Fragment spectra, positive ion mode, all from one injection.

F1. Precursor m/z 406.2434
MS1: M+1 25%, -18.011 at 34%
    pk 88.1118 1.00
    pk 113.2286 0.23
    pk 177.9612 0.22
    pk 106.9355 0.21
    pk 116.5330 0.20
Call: Best ion formula, uncertain: C19H36NO8+. This scan alone may not settle the call. Observed at 19.3 min. Collision energy 30.

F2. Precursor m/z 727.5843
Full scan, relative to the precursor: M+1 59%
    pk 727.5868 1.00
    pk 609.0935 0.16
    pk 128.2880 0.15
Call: Ion formula C44H80NaO6+; adduct and structure open. This ion alone may not settle the call. Observed at 19.3 min. Collision energy 30.

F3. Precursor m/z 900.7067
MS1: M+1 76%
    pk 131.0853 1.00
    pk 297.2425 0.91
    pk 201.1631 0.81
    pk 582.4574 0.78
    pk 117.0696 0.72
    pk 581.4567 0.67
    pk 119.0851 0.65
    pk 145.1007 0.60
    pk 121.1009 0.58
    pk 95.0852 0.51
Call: Likely formula C58H90O6 ([M+NH4]+, ion C58H94NO6+). Class: Glycerolipids. Observed at 19.4 min. Collision energy 30.
Peak assignments: 95.0852 C7H11+; 117.0696 C9H9+; 119.0851 C9H11+; 121.1009 C9H13+; 131.0853 C10H11+; 145.1007 C11H13+; 201.1631 C15H21+; 297.2425 C18H33O3+; 581.4567 C38H61O4+

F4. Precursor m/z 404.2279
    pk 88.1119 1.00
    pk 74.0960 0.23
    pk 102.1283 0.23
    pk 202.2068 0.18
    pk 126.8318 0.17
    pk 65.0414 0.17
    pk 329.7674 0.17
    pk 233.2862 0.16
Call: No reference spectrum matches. Formula: undetermined. Small ions: 88.1119 C5H14N+, 74.0960 C4H12N+. The spectrum may be mixed. Observed at 19.3 min. Collision energy 30.

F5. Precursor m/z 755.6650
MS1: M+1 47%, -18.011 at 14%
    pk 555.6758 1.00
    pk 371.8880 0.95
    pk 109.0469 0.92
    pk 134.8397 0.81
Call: Best ion formula, uncertain: C48H87N2O4+. This ion alone may not settle the call. Some main peaks are unassigned, so the spectrum may be mixed. Observed at 19.3 min. Collision energy 30.

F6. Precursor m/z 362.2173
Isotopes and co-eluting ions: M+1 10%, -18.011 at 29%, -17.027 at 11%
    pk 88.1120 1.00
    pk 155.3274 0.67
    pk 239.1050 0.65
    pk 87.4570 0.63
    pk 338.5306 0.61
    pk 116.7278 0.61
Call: Best ion formula, uncertain: C17H32NO7+. This scan alone may not settle the call. Some main peaks are unassigned, so the spectrum may be mixed. Observed at 19.3 min. Collision energy 30.

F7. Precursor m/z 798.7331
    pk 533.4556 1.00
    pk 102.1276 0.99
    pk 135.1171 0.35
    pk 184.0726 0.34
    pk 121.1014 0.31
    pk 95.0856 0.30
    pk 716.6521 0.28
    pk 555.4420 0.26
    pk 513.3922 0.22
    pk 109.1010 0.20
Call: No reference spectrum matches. Formula: undetermined. Small ions: 121.1014 C9H13+, 109.1010 C8H13+, 102.1276 C6H16N+, 95.0856 C7H11+. The spectrum may be mixed. Observed at 19.4 min. Collision energy 30.

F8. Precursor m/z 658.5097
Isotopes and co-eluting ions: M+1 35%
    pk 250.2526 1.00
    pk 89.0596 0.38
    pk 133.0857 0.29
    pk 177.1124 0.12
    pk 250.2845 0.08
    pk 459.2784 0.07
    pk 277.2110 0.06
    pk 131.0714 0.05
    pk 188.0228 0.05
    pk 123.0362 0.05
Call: Ion formula C33H72NO11+; adduct and structure open. Class: Organooxygen compounds. This scan alone may not settle the call. Observed at 19.3 min. Collision energy 30.
Peak assignments: 89.0596 C4H9O2+; 133.0857 C6H13O3+; 177.1124 C8H17O4+; 250.2526 C17H32N+; 459.2784 C20H43O11+

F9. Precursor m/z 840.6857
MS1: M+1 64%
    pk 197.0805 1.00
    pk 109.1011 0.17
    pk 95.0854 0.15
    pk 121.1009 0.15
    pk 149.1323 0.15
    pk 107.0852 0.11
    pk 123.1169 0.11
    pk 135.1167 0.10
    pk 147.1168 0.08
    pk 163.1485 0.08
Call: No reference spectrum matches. Formula: undetermined. Small ions: 149.1323 C11H17+, 147.1168 C11H15+, 135.1167 C10H15+, 123.1169 C9H15+, 121.1009 C9H13+, 109.1011 C8H13+, 107.0852 C8H11+, 95.0854 C7H11+. Observed at 19.4 min. Collision energy 30.

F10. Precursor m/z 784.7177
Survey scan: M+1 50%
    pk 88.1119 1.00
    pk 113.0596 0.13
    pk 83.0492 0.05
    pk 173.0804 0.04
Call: Best ion formula, uncertain: C51H94NO4+. This scan alone may not settle the call. Observed at 19.3 min. Collision energy 30.
Peak assignments: 83.0492 C5H7O+; 113.0596 C6H9O2+; 173.0804 C8H13O4+

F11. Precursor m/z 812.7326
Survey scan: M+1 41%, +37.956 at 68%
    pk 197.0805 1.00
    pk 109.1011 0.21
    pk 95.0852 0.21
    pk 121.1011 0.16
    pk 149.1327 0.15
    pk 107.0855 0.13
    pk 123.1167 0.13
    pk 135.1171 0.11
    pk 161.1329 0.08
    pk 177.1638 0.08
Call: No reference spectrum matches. Formula: undetermined. Small ions: 149.1327 C11H17+, 123.1167 C9H15+, 121.1011 C9H13+, 109.1011 C8H13+, 107.0855 C8H11+, 95.0852 C7H11+. Observed at 19.4 min. Collision energy 30.

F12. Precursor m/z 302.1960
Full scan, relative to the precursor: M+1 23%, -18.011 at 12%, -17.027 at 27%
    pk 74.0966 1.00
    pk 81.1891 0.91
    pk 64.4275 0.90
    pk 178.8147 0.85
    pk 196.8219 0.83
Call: Best ion formula, uncertain: C15H28NO5+. Some main peaks are unassigned, so the spectrum may be mixed. Observed at 19.4 min. Collision energy 30.

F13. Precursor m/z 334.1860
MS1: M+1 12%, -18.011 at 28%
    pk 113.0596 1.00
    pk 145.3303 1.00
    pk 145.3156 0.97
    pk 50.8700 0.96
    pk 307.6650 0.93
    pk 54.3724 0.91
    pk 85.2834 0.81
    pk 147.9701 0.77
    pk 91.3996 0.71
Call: Best ion formula, uncertain: C15H28NO7+. This scan alone may not settle the call. Some main peaks are unassigned, so the spectrum may be mixed. Observed at 19.4 min. Collision energy 30.

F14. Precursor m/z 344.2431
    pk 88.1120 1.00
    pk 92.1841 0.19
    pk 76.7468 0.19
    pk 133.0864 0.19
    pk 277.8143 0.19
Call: Ion formula C18H34NO5+; adduct and structure open. The spectrum may be mixed. Observed at 19.3 min. Collision energy 30.
Peak assignments: 88.1120 C5H14N+

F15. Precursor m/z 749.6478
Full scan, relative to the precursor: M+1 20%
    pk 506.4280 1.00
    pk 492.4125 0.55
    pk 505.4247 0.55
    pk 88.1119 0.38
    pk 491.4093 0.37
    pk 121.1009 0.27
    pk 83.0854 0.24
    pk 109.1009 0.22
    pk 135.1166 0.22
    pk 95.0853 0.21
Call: Ion formula C46H86NO6+; adduct and structure open. Class: Glycerolipids. The selected precursor is its M+1 isotope peak. Observed at 19.3 min. Collision energy 30.

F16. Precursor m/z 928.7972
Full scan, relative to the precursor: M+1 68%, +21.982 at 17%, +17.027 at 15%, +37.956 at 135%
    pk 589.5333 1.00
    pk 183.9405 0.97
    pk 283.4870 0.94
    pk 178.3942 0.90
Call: Ion formula C58H106NO7+; adduct and structure open. This scan alone may not settle the call. Some main peaks are unassigned, so the spectrum may be mixed. Observed at 19.3 min. Collision energy 30.

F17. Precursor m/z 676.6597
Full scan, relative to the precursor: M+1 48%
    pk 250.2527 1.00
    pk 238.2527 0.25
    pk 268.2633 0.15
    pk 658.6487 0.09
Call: A weak lead: Cer 44:2;O2, C44H85NO3, [M+H]+. Observed at 19.4 min. Collision energy 30.
Peak assignments: 238.2527 C16H32N+; 250.2527 C17H32N+; 268.2633 C17H34NO+; 658.6487 C44H84NO2+ loss of H2O

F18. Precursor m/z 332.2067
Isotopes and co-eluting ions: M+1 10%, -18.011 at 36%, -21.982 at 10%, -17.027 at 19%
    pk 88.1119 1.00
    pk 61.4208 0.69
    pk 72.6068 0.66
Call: Best ion formula, uncertain: C16H30NO6+. This scan alone may not settle the call. Some main peaks are unassigned, so the spectrum may be mixed. Observed at 19.4 min. Collision energy 30.

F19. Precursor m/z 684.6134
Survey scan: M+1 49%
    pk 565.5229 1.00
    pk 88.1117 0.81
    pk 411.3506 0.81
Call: Best ion formula, uncertain: C41H82NO6+. Observed at 19.4 min. Collision energy 30.

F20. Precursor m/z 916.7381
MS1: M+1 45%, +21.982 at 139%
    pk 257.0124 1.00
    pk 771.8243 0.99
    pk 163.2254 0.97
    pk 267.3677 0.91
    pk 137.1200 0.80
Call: Ion formula C59H98NO6+; adduct and structure open. This scan alone may not settle the call. Some main peaks are unassigned, so the spectrum may be mixed. Observed at 19.4 min. Collision energy 30.

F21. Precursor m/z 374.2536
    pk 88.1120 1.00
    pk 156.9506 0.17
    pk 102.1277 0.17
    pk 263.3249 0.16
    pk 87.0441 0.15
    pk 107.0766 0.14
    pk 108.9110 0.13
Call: Best ion formula, uncertain: C19H36NO6+. This scan alone may not settle the call. The spectrum may be mixed. Observed at 19.4 min. Collision energy 30.
Peak assignments: 87.0441 C4H7O2+; 88.1120 C5H14N+; 102.1277 C6H16N+

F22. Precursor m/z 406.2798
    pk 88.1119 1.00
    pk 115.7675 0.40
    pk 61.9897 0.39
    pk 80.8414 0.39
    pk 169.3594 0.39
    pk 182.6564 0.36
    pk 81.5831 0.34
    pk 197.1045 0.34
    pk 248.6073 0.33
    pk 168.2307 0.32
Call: Best ion formula, uncertain: C20H40NO7+. This ion alone may not settle the call. Some main peaks are unassigned, so the spectrum may be mixed. The spectrum may be mixed. Observed at 19.4 min. Collision energy 30.

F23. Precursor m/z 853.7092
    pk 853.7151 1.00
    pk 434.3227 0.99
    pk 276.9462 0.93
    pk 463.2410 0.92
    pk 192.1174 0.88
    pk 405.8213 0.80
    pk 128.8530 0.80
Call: Best ion formula, uncertain: C54H94NO6+. The selected precursor is its M+1 isotope peak. The spectrum may be mixed. Observed at 19.4 min. Collision energy 30.

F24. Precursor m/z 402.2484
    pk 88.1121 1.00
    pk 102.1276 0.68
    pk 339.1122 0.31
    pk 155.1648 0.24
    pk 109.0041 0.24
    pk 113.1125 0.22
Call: Best ion formula, uncertain: C20H36NO7+. This ion alone may not settle the call. The spectrum may be mixed. Observed at 19.4 min. Collision energy 30.
Peak assignments: 88.1121 C5H14N+; 102.1276 C6H16N+

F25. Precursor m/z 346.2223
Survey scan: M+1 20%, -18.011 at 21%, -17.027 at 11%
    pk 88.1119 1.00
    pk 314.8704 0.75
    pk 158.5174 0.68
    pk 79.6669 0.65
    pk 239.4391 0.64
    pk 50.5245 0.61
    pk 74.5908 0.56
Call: Best ion formula, uncertain: C17H32NO6+. This scan alone may not settle the call. Some main peaks are unassigned, so the spectrum may be mixed. Observed at 19.4 min. Collision energy 30.

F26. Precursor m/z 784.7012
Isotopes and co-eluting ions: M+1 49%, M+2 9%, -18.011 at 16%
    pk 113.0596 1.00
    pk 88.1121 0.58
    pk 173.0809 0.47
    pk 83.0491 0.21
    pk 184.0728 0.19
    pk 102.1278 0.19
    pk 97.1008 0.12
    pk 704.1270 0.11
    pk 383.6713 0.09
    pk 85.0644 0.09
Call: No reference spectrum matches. Formula: undetermined. Small ions: 173.0809 C8H13O4+, 113.0596 C6H9O2+, 102.1278 C6H16N+, 97.1008 C7H13+, 88.1121 C5H14N+, 85.0644 C5H9O+, 83.0491 C5H7O+. Observed at 19.4 min. Collision energy 30.

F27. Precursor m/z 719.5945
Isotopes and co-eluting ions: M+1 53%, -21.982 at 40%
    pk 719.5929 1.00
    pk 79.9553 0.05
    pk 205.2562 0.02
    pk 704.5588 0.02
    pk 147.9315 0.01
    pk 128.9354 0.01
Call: Best ion formula, uncertain: C46H80NaO4+. This ion alone may not settle the call. Observed at 19.3 min. Collision energy 30.

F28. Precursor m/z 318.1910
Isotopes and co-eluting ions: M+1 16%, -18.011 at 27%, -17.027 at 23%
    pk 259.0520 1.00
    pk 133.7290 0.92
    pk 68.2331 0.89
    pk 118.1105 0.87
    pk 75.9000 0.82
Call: Best ion formula, uncertain: C15H28NO6+. This scan alone may not settle the call. Some main peaks are unassigned, so the spectrum may be mixed. Observed at 19.4 min. Collision energy 30.

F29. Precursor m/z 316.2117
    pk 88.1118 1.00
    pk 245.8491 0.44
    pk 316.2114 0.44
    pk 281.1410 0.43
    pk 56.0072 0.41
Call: Best ion formula, uncertain: C16H30NO5+. The spectrum may be mixed. Observed at 19.3 min. Collision energy 30.

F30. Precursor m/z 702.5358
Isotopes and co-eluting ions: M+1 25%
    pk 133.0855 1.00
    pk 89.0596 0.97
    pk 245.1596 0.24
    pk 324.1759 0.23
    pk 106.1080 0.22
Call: [M+NH4]+ of C35H72O12; a weak lead is CCCCCCCCCCCCCOCCOCCOCCOCCOCCOCCOCCOCCOCCOCCOCCO or something close to it. Observed at 19.3 min. Collision energy 30.
Ranked candidates for C35H72O12 [M+NH4]+: CCCCCCCCCCCCCOCCOCCOCCOCCOCCOCCOCCOCCOCCOCCOCCO, p=0.15; other, p=0.85
Peak assignments: 89.0596 C4H9O2+; 133.0855 C6H13O3+

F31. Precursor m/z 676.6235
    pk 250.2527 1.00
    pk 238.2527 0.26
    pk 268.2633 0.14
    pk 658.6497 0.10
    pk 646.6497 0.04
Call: A weak lead: Cer 43:3;O3, C43H81NO4, [M+H]+. The spectrum may be mixed. Observed at 19.4 min. Collision energy 30.
Peak assignments: 238.2527 C16H32N+; 250.2527 C17H32N+; 268.2633 C17H34NO+

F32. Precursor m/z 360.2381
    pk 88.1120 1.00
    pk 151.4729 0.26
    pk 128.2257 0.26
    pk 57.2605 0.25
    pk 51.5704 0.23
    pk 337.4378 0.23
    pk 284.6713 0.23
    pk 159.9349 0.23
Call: Best ion formula, uncertain: C18H34NO6+. This ion alone may not settle the call. Some main peaks are unassigned, so the spectrum may be mixed. The spectrum may be mixed. Observed at 19.4 min. Collision energy 30.

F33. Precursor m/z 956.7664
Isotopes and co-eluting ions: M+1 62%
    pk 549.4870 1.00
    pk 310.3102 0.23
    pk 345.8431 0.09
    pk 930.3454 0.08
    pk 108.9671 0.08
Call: [M+H]+ of C55H106NO9P; a weak lead is CCCCCCCCC=CCCCCCCCCCCCCCC(=O)OC(COC(=O)CCCCCCC)COP(=O)(O)OCCNC(=O)CCCCCCCCCCCCCCCCC or something close to it. Observed at 19.3 min. Collision energy 30.
Peak assignments: 310.3102 C20H40NO+; 549.4870 C35H65O4+

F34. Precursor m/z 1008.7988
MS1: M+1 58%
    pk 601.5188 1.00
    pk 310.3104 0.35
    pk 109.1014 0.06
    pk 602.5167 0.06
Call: Likely formula C59H110NO9P ([M+H]+, ion C59H111NO9P+). Observed at 19.4 min. Collision energy 30.
Ranked candidates for C59H110NO9P [M+H]+: CCCCCC=CCC=CCCCCCCCC(=O)OC(COC(=O)CCCCCCCCCC=CCCCCCC)COP(=O)(O)OCCNC(=O)CCCCCCCCCCCCCCCCC, p=0.29; other, p=0.71
Peak assignments: 109.1014 C8H13+; 310.3104 C20H40NO+; 601.5188 C39H69O4+

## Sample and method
Source: Caenorhabditis elegans
MS platform: Thermo Orbitrap ID-X Tribrid
Material: whole worms (day 1 adults)
Medium: NGM plates with OP50, 51 mM NaCl
Method: positive mode lipidomics, C18
Genotype: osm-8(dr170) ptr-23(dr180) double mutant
Time: day 1 adult
Run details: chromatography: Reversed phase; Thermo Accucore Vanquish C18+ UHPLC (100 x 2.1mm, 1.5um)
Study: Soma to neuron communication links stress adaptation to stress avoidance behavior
